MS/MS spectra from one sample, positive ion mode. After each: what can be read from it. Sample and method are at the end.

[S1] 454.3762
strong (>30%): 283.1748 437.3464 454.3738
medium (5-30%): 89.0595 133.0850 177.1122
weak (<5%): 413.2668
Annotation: [M+NH4]+ of C23H48O7; a weak lead is CCCCCCCCCCCOCCOCCOCCOCCOCCOCCO or something close to it. Class: Organooxygen compounds. RT 1.4 min.
Structure candidates for C23H48O7 [M+NH4]+, most likely first: CCCCCCCCCCCOCCOCCOCCOCCOCCOCCO (39%) | CCCCCCCCCC(C)OCCOCCOCCOCCOCCOCCO (in silico) (3%) | other (58%)
Annotated peaks: 454.3738: precursor | 437.3464: C23H49O7+ (loss of NH3) | 283.1748: C12H27O7+ | 177.1122: C8H17O4+ | 133.0850: C6H13O3+ | 89.0595: C4H9O2+

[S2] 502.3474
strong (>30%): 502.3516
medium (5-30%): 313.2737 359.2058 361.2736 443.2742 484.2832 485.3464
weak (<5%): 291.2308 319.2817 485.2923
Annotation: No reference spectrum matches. Formula: undetermined. Losses from the precursor: C3H9N to 443.2742. RT 1.5 min.

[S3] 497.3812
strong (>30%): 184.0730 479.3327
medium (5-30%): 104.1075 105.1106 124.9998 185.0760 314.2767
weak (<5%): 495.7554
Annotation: Tentatively the lipid LPC O-17:0 (C25H54NO6P, [M+H]+). What was isolated is the M+1 isotope of that ion. RT 1.6 min.

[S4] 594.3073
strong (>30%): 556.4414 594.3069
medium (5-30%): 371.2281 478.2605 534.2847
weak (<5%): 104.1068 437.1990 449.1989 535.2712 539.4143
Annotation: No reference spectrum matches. Formula: undetermined. Losses from the precursor: C2H4O2 to 534.2847. Low-mass fragments fit 104.1068 C5H14NO+. RT 1.6 min.

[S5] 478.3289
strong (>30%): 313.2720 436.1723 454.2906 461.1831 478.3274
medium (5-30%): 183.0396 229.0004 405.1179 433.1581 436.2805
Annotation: Best ion formula, uncertain: C24H49NO6P+. The call may need more than this one scan. RT 1.7 min.

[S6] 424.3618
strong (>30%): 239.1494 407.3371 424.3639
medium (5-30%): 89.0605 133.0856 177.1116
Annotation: [M+NH4]+ of C22H46O6; probably Laureth-5, CCCCCCCCCCCCOCCOCCOCCOCCOCCO or a near isomer. Class: Organooxygen compounds. RT 1.8 min.
Structure candidates for C22H46O6 [M+NH4]+, most likely first: Laureth-5, CCCCCCCCCCCCOCCOCCOCCOCCOCCO (78%) | CCCCCCCCCCC(C)OCCOCCOCCOCCOCCO (4%) | other (18%)
Annotated peaks: 424.3639: precursor | 407.3371: C22H47O6+ (loss of NH3) | 239.1494: C10H23O6+

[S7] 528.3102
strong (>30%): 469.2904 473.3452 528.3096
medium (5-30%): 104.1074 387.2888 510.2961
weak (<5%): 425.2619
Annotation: Best ion formula, uncertain: C27H47NO7P+. This scan alone may not settle the call. RT 1.8 min.

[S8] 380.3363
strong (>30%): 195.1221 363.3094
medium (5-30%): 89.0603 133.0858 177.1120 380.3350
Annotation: [M+NH4]+ of C20H42O5; probably 3,6,9,12-Tetraoxatetracosan-1-ol, CCCCCCCCCCCCOCCOCCOCCOCCO or a near isomer. Class: Organooxygen compounds. RT 1.8 min.
Structure candidates for C20H42O5 [M+NH4]+, most likely first: 3,6,9,12-Tetraoxatetracosan-1-ol, CCCCCCCCCCCCOCCOCCOCCOCCO (79%) | 2-[2-[2-[2-(3-methylundecoxy)ethoxy]ethoxy]ethoxy]ethanol, CCCCCCCCC(C)CCOCCOCCOCCOCCO (4%) | other (17%)
Annotated peaks: 380.3350: precursor | 363.3094: C20H43O5+ (loss of NH3) | 195.1221: C8H19O5+

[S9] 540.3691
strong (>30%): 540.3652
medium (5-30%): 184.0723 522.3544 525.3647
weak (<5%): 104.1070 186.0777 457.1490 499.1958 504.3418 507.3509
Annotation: Tentatively the lipid LPC 18:0;O (C26H54NO8P, [M+H]+). RT 1.8 min.
Annotated peaks: 540.3652: precursor | 522.3544: C26H53NO7P+ (loss of H2O) | 504.3418: C26H51NO6P+ (loss of 2 H2O) | 184.0723: C5H15NO4P+ | 104.1070: C5H14NO+

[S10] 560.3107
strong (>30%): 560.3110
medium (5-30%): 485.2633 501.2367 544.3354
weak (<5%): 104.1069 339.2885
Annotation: Likely the lipid LPC 18:1 (C26H52NO7P, [M+K]+). This scan alone may not settle the call. RT 1.8 min.
Annotated peaks: 560.3110: precursor | 501.2367: C23H43KO7P+ (loss of C3H9N) | 339.2885: C21H39O3+ | 104.1069: C5H14NO+

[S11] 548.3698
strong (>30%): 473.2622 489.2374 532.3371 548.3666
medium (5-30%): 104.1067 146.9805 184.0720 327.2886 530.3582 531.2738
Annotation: C28H55NO7P+; most likely C28H54NO7P as [M+H]+. No structure assigned. Class: Glycerophospholipids. RT 1.9 min.
Annotated peaks: 548.3666: precursor | 532.3371: C27H51NO7P+ (loss of CH4) | 530.3582: C28H53NO6P+ (loss of H2O) | 327.2886: C20H39O3+ | 184.0720: C9H12O4+• | 104.1067: C5H14NO+

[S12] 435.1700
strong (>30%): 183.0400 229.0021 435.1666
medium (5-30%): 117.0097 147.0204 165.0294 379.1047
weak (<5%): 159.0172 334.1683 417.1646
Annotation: Best ion formula, uncertain: C24H29NaO4P+. Possibly formed in the source. RT 2.0 min.
Annotated peaks: 435.1666: precursor | 379.1047: C20H21NaO4P+ (loss of C4H8) | 229.0021: C10H7NaO3P+ | 165.0294: C3H11NaO4P+ | 159.0172: C4H9NaO3P+

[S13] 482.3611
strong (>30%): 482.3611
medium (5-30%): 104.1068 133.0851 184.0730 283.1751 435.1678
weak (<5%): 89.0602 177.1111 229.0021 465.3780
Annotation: Best ion formula, uncertain: C24H53NO6P+. RT 2.0 min.

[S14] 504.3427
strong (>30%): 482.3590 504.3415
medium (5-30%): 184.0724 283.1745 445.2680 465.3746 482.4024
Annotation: Best ion formula, uncertain: C24H52NNaO6P+. Much of the strong signal is not assigned to this ion. RT 2.0 min.

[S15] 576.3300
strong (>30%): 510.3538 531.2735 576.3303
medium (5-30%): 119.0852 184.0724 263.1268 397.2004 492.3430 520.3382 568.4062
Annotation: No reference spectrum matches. Formula: undetermined. Losses from the precursor: C2H7N to 531.2735. Low-mass fragments fit 119.0852 C9H11+. RT 2.0 min.

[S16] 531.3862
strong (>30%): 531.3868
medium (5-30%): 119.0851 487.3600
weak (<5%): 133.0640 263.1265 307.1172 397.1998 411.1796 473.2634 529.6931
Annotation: Best ion formula, uncertain: C27H56NaO8+. Another ion of the same compound would help confirm this. RT 2.1 min.
Annotated peaks: 531.3868: precursor | 133.0640: C9H9O+ | 119.0851: C9H11+

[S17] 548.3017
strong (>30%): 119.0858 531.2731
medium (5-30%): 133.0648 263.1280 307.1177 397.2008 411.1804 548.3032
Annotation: C33H42NO6+; most likely C33H38O6 as [M+NH4]+. No structure assigned. RT 2.1 min.
Annotated peaks: 548.3032: precursor | 531.2731: C33H39O6+ (loss of NH3) | 411.1804: C24H27O6+ | 397.2008: C24H29O5+ | 307.1177: C16H19O6+ | 263.1280: C15H19O4+ | 133.0648: C9H9O+ | 119.0858: C9H11+

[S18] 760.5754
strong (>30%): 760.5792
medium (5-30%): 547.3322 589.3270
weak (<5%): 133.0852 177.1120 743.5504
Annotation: Best ion formula, uncertain: C38H82NO13+. RT 2.1 min.

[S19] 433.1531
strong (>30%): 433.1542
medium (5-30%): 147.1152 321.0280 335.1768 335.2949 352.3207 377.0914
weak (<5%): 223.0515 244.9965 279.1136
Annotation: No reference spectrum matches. Formula: undetermined. Losses from the precursor: C4H8 to 377.0914, H3PO4 to 335.1768. RT 2.1 min.

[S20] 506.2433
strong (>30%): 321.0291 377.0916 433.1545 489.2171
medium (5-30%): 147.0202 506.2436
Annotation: C23H42NO7P2+; most likely C23H38O7P2 as [M+NH4]+. No structure assigned. RT 2.1 min.
Structure candidates for C23H38O7P2 [M+NH4]+, most likely first: CC(C)(C)c1cc(C(C)(C)C)c(OP2OCC3(CO2)COP(=O)(O)OC3)c(C(C)(C)C)c1 (in silico) (18%) | other (82%)
Annotated peaks: 506.2436: precursor | 489.2171: C23H39O7P2+ (loss of NH3) | 433.1545: C19H31O7P2+ (loss of C4H11N) | 377.0916: C15H23O7P2+ | 321.0291: C11H15O7P2+ | 147.0202: C5H8O3P+

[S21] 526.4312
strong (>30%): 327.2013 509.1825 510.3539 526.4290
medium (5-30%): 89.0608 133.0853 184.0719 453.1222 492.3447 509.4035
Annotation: C27H60NO8+; most likely C27H56O8 as [M+NH4]+. No structure assigned. RT 2.2 min.

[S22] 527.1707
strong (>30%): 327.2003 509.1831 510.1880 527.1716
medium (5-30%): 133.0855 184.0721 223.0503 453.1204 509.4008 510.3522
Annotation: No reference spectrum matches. Formula: undetermined. RT 2.2 min.

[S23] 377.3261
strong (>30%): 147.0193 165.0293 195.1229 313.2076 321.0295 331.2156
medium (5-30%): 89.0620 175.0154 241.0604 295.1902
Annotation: C21H45O5+; most likely C21H44O5 as [M+H]+. No structure assigned. RT 2.2 min.

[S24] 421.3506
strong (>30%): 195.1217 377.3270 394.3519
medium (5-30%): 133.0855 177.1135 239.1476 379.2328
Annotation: C23H49O6+; most likely C23H48O6 as [M+H]+. No structure assigned. Class: Organooxygen compounds. RT 2.2 min.
Structure candidates for C23H48O6 [M+H]+, most likely first: 2-[2-[2-[2-(2-tridecoxyethoxy)ethoxy]ethoxy]ethoxy]ethanol, CCCCCCCCCCCCCOCCOCCOCCOCCOCCO (50%) | CC(C)CCCCCCCCCCOCCOCCOCCOCCOCCO (6%) | other (44%)
Annotated peaks: 377.3270: C21H45O5+ (loss of C2H4O) | 239.1476: C10H23O6+ | 195.1217: C8H19O5+

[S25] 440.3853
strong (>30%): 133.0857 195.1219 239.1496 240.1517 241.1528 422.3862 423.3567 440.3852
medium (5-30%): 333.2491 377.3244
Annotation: Best ion formula, uncertain: C23H52NO6+. What was isolated is the M+2 isotope of that ion. RT 2.2 min.

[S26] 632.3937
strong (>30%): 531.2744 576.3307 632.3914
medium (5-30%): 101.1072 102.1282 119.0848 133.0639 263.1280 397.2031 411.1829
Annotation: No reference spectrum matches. Tentative formulas, best first: C39H54NO6+ 0.26. Losses from the precursor: C4H8 to 576.3307. Low-mass fragments fit 119.0848 C9H11+, 102.1282 C6H16N+, 101.1072 C5H13N2+. RT 2.2 min.

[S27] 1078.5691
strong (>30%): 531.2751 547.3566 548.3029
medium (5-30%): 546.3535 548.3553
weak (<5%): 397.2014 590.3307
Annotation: Best ion formula, uncertain: C66H80NO12+. Another ion of the same compound would help confirm this. Much of the strong signal is not assigned to this ion. RT 2.2 min.

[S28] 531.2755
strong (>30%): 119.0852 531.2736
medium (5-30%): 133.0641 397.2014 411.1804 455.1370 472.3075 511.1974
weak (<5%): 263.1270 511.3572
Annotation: Best ion formula, uncertain: C33H39O6+. Another ion of the same compound would help confirm this. RT 2.2 min.
Annotated peaks: 531.2736: precursor | 411.1804: C24H27O6+ | 397.2014: C24H29O5+ | 263.1270: C15H19O4+ | 133.0641: C9H9O+ | 119.0852: C9H11+

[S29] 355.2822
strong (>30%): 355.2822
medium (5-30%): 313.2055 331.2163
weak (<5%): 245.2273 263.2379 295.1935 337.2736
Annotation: The ion is C19H40NaO4+. Another ion of the same compound would help confirm this. RT 2.3 min.

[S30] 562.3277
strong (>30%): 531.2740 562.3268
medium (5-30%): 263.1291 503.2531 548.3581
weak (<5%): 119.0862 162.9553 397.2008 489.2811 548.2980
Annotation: Best ion formula, uncertain: C26H54KNO7P+. This scan alone may not settle the call. RT 2.3 min.

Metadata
Source: Mus musculus
Time: 10 months
Material: plasma
Treatment: maternal Mediterranean diet plus BPA
Dataset: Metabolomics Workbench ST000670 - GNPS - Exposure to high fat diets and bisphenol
